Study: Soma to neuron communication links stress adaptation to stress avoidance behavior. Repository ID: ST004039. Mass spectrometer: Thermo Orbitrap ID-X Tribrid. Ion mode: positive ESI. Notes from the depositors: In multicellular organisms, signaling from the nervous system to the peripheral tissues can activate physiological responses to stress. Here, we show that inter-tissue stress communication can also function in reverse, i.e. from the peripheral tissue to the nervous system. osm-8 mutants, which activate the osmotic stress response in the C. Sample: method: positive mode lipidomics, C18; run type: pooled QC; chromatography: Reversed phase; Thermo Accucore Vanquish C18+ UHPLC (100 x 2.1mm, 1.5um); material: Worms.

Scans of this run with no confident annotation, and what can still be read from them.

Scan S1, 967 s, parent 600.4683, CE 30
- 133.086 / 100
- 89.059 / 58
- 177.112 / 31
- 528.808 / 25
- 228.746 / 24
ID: [M+NH4]+ of C30H62O10; probably Polidocanol, CCCCCCCCCCCCOCCOCCOCCOCCOCCOCCOCCOCCOCCO or a near isomer. (p = 0.76).
Peak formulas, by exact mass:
89.059 C4H9O2+
133.086 C6H13O3+
177.112 C8H17O4+
Possible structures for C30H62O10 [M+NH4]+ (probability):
Polidocanol, CCCCCCCCCCCCOCCOCCOCCOCCOCCOCCOCCOCCOCCO (32%)
CCCCCCOCCOCCOCCOCCOCCOCCOCCOCCOCCOCCCCCC (6%)
none of these (62%)

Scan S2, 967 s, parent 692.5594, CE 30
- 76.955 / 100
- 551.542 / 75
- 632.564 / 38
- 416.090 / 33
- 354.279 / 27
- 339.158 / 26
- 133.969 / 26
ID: Likely inorganic or metal-containing ion. (p = 0.80) The spectrum may be mixed.

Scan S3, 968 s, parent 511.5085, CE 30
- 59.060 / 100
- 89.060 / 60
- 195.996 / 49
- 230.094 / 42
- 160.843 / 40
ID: Ion formula probably C33H67O3+. This scan alone may not settle the call. Much of the strong signal is not assigned to this ion.

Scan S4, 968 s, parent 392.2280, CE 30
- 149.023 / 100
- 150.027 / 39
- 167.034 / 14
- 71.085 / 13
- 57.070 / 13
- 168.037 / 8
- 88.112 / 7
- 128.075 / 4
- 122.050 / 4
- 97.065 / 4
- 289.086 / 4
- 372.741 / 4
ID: Ion formula probably C18H34NO8+. The call may need more than this one scan. (p = 0.73) The spectrum may be mixed.
Peak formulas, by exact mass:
57.070 C4H9+
71.085 C5H11+
97.065 C6H9O+
149.023 C8H5O3+
167.034 C8H7O4+

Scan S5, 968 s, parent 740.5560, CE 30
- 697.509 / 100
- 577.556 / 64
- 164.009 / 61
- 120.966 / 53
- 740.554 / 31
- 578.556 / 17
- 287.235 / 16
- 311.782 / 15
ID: Ion formula probably C40H80NNaO7P+.

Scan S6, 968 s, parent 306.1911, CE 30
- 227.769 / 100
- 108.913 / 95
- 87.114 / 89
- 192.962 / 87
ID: Ion formula probably C14H28NO6+. Another ion of the same compound would help confirm this. Much of the strong signal is not assigned to this ion.

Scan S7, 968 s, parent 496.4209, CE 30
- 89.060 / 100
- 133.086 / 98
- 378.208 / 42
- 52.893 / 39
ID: Ion formula probably C26H58NO7+. (p = 0.62).
Possible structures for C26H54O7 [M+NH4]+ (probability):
3,6,9,12,15,18-Hexaoxadotriacontan-1-ol, CCCCCCCCCCCCCCOCCOCCOCCOCCOCCOCCO (18%)
none of these (82%)

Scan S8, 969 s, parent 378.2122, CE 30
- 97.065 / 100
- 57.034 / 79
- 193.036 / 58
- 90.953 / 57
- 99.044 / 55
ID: The ion is C17H32NO8+. This scan alone may not settle the call. (p = 0.96).
Peak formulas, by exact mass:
57.034 C3H5O+
97.065 C6H9O+
99.044 C5H7O2+
193.036 C9H7NO4+•
